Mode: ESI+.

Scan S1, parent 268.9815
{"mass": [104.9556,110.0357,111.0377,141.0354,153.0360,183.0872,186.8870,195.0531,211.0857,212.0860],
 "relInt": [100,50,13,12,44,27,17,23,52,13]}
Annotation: Reads as inorganic or metal-containing ion. A better scan would help confirm this. Elutes at 0.2 min.

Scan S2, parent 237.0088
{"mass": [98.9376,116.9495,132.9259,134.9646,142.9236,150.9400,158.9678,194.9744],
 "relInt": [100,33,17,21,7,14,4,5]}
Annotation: Reads as inorganic or metal-containing ion. Elutes at 0.2 min.

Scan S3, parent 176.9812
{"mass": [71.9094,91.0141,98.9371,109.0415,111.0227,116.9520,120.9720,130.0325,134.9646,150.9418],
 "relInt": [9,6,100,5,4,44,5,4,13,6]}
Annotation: Reads as inorganic or metal-containing ion. Elutes at 0.1 min.

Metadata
Sample origin: Paenibacillus
MS platform: impact HD
Preparation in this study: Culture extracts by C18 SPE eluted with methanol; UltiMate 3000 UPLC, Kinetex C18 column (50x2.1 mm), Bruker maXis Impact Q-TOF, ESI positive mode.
Sample: treatment: coffee extract; time: 96 h; medium: BHI; material: bacterial culture extract
Dataset: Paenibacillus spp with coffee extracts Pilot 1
Keywords: Paenibacillus, Coffee
